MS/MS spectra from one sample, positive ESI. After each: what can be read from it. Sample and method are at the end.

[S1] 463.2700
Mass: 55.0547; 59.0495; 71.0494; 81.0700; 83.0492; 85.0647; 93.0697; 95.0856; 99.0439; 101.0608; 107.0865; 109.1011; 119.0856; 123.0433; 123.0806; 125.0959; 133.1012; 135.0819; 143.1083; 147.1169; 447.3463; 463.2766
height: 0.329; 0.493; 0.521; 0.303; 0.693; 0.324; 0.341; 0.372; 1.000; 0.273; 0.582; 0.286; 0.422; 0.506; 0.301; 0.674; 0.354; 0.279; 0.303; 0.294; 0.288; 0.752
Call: Fragments with one fitting formula: 147.1169 C11H15+, 133.1012 C10H13+, 119.0856 C9H11+, 109.1011 C8H13+, 107.0865 C8H11+, 101.0608 C5H9O2+, 95.0856 C7H11+, 93.0697 C7H9+, 81.0700 C6H9+, 59.0495 C3H7O+, 55.0547 C4H7+. Ranked ion formulas (unconfirmed): C26H39O7+ (score 0.19, explains 87%). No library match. Elutes at 4.0 min.

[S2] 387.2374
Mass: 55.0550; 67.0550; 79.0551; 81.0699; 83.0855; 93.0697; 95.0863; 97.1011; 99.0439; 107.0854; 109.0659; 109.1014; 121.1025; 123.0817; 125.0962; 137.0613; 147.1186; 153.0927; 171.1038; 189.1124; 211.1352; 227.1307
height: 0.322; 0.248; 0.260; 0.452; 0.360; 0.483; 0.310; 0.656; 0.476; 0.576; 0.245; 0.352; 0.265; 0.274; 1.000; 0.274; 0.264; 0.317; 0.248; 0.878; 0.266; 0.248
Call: Best ion formula, uncertain: C20H35O7+. Elutes at 4.1 min.
Annotated peaks: 189.1124 C9H17O4+; 123.0817 C8H11O+; 121.1025 C9H13+; 109.1014 C8H13+; 109.0659 C7H9O+; 107.0854 C8H11+; 99.0439 C5H7O2+; 97.1011 C7H13+; 95.0863 C7H11+; 93.0697 C7H9+; 83.0855 C6H11+; 81.0699 C6H9+; 79.0551 C6H7+; 67.0550 C5H7+; 55.0550 C4H7+

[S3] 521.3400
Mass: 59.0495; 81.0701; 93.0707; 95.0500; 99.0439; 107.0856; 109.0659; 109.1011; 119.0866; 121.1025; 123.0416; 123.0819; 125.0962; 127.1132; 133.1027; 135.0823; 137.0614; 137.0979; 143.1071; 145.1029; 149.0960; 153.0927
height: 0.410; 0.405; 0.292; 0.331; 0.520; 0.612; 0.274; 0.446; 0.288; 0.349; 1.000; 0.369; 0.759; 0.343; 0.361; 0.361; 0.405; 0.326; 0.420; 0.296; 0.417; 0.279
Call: Fragments with one fitting formula: 121.1025 C9H13+, 119.0866 C9H11+, 109.1011 C8H13+, 109.0659 C7H9O+, 107.0856 C8H11+, 95.0500 C6H7O+, 93.0707 C7H9+, 81.0701 C6H9+, 59.0495 C3H7O+. Formula: undetermined. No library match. Elutes at 4.1 min.

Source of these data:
Organism or sample type: Homo sapiens
Mass spectrometer: Q Exactive
Preparation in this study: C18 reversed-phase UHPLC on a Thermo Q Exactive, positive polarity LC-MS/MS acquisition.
Method: C18 RP-UHPLC, positive mode, Q Exactive
Material: feces
Dataset: ONR HumanStudy
